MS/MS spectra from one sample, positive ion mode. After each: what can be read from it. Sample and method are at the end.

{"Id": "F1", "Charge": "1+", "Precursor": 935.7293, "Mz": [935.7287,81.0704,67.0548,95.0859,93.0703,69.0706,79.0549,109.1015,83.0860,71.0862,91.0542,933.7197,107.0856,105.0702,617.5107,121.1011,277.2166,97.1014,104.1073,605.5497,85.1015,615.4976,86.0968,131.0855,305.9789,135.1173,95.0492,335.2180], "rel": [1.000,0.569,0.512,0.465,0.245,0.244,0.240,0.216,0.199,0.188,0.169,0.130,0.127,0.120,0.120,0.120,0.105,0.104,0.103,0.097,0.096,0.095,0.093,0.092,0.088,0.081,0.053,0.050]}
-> Fragments with one fitting formula: 135.1173 C10H15+, 131.0855 C10H11+, 121.1011 C9H13+, 109.1015 C8H13+, 107.0856 C8H11+, 105.0702 C8H9+, 104.1073 C5H14NO+, 97.1014 C7H13+, 95.0859 C7H11+, 95.0492 C6H7O+, 93.0703 C7H9+, 91.0542 C7H7+, 86.0968 C5H12N+, 85.1015 C6H13+, 83.0860 C6H11+, 81.0704 C6H9+, 79.0549 C6H7+, 71.0862 C5H11+, 69.0706 C5H9+, 67.0548 C5H7+. Possible markers: 104.1073 (choline), 91.0542 (benzyl or tropylium). Formula: undetermined. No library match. Observed at 5.1 min.

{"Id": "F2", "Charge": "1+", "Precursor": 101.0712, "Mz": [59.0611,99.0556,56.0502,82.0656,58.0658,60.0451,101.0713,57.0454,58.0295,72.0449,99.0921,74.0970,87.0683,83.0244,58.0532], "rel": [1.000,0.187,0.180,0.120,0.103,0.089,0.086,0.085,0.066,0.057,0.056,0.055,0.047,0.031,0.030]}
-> Likely formula C4H8N2O ([M+H]+, ion C4H9N2O+). (p = 0.82). Observed at 5.0 min.
Assigned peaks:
  101.0713 precursor
  72.0449 C3H6NO+
  60.0451 C2H6NO+
  59.0611 C2H7N2+
  58.0658 C3H8N+
  58.0295 C2H4NO+
  57.0454 C2H5N2+
  56.0502 C3H6N+

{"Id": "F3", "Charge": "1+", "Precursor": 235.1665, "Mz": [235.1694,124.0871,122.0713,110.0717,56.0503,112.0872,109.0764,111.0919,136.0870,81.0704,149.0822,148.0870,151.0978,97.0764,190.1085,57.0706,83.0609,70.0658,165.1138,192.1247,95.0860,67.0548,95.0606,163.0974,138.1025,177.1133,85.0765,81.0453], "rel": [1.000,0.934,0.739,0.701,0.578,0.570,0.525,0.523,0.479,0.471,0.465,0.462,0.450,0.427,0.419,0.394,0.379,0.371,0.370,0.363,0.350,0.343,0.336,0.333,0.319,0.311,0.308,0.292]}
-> Precursor loses C2H7N to 190.1085. Formula candidates: C11H19N6+ (score 0.68, explains 100%). If C11H19N6+: fragment formulas: 192.1247 C9H14N5+, 190.1085 C9H12N5+, 165.1138 C8H13N4+, 163.0974 C8H11N4+, 151.0978 C7H11N4+, 149.0822 C7H9N4+, 148.0870 C8H10N3+, 138.1025 C7H12N3+, 136.0870 C7H10N3+, 124.0871 C6H10N3+, 122.0713 C6H8N3+, 112.0872 C5H10N3+, 111.0919 C6H11N2+, 110.0717 C5H8N3+, 109.0764 C6H9N2+, 97.0764 C5H9N2+, 95.0860 C7H11+, 95.0606 C5H7N2+, 85.0765 C4H9N2+, 83.0609 C4H7N2+, 81.0704 C6H9+, 81.0453 C4H5N2+, 70.0658 C4H8N+, 67.0548 C5H7+, 57.0706 C4H9+, 56.0503 C3H6N+. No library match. Observed at 5.0 min.

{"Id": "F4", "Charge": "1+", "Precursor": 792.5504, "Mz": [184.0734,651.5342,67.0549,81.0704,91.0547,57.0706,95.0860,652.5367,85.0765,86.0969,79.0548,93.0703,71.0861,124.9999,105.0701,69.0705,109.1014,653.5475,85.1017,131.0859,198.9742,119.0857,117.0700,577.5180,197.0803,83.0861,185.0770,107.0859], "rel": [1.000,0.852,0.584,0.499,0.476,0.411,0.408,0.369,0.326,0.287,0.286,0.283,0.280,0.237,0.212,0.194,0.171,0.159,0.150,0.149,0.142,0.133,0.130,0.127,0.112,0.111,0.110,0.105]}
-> Ion formula probably C45H79NO8P+. Likely class: Glycerophospholipids. (p = 0.89). Observed at 5.1 min.
Assigned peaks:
  577.5180 C37H69O4+
  184.0734 C5H15NO4P+
  131.0859 C10H11+
  124.9999 C2H6O4P+
  119.0857 C9H11+
  117.0700 C9H9+
  109.1014 C8H13+
  107.0859 C8H11+
  105.0701 C8H9+
  95.0860 C7H11+
  93.0703 C7H9+
  91.0547 C7H7+
  86.0969 C5H12N+
  85.1017 C6H13+
  83.0861 C6H11+
  81.0704 C6H9+
  79.0548 C6H7+
  71.0861 C5H11+
  69.0705 C5H9+
  67.0549 C5H7+
  57.0706 C4H9+

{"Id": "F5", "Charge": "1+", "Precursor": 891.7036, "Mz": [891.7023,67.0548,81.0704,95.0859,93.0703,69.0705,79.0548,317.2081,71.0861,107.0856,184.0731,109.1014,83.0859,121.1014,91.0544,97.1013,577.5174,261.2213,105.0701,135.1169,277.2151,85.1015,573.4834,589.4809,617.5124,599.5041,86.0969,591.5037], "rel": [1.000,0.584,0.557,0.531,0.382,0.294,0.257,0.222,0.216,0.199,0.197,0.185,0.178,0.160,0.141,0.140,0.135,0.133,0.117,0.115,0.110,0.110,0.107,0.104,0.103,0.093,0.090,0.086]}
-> Fragments with one fitting formula: 135.1169 C10H15+, 121.1014 C9H13+, 109.1014 C8H13+, 107.0856 C8H11+, 105.0701 C8H9+, 97.1013 C7H13+, 95.0859 C7H11+, 93.0703 C7H9+, 91.0544 C7H7+, 86.0969 C5H12N+, 85.1015 C6H13+, 83.0859 C6H11+, 81.0704 C6H9+, 79.0548 C6H7+, 71.0861 C5H11+, 69.0705 C5H9+, 67.0548 C5H7+. Possible markers: 91.0544 (benzyl or tropylium). Formula: undetermined. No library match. Observed at 5.0 min.

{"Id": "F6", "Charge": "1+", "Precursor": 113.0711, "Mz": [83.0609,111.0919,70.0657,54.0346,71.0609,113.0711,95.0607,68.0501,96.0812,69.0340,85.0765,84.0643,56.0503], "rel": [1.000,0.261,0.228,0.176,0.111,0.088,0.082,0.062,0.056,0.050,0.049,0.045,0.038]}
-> Likely formula C5H8N2O ([M+H]+, ion C5H9N2O+). (p = 0.74). Observed at 5.0 min.
Candidates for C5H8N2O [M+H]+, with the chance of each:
  2H-pyrimidin-1-ylmethanol, OCN1C=CC=NC1, p=5%
  3-(2-oxoethylamino)propanenitrile, N#CCCNCC=O, p=5%
  other, p=90%
Assigned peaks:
  113.0711 precursor
  95.0607 C5H7N2+
  85.0765 C4H9N2+
  83.0609 C4H7N2+
  71.0609 C3H7N2+
  70.0657 C4H8N+
  69.0340 C4H5O+
  68.0501 C4H6N+
  54.0346 C3H4N+

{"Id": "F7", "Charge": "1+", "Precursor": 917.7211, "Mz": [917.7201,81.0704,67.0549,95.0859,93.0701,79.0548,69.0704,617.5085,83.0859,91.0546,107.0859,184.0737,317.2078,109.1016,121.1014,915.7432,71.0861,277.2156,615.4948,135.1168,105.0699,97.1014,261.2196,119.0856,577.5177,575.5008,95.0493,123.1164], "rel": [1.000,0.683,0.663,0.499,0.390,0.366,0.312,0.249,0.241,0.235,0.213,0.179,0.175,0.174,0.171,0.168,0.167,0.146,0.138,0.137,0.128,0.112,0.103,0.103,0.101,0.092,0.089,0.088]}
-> Ion formula probably C57H98NaO7+. Observed at 5.1 min.
Assigned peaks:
  917.7201 precursor
  615.4948 C37H68NaO5+
  577.5177 C35H70NaO4+
  575.5008 C35H68NaO4+
  277.2156 C16H30NaO2+
  261.2196 C16H30NaO+
  184.0737 C9H12O4+•
  135.1168 C10H15+
  123.1164 C9H15+
  121.1014 C9H13+
  119.0856 C9H11+
  109.1016 C8H13+
  107.0859 C8H11+
  105.0699 C8H9+
  97.1014 C7H13+
  95.0859 C7H11+
  95.0493 C6H7O+
  93.0701 C7H9+
  91.0546 C7H7+
  83.0859 C6H11+
  81.0704 C6H9+
  79.0548 C6H7+
  71.0861 C5H11+
  69.0704 C5H9+
  67.0549 C5H7+

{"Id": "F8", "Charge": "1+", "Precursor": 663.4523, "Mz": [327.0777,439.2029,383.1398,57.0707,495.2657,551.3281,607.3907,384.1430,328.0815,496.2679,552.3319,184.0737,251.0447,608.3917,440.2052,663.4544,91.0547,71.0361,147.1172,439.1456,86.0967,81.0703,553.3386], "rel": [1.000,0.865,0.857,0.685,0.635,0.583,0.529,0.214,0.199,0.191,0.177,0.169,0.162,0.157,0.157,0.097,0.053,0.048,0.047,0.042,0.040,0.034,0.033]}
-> Precursor loses C4H8 to 607.3907. Fragments with one fitting formula: 91.0547 C7H7+, 57.0707 C4H9+. Formula candidates: C44H59N2O3+ (score 0.16, explains 70%). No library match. Observed at 5.0 min.

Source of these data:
Organism: Mus musculus
Instrument: Q Exactive
Study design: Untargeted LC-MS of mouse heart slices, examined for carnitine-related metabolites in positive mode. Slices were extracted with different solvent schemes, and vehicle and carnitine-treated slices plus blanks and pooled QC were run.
Material: heart slices
Latitude and longitude as deposited: 35.19 N, 97.44 W
Method: C8 column, positive mode, Q Exactive
Extract: methanol-water (1:1)
Study: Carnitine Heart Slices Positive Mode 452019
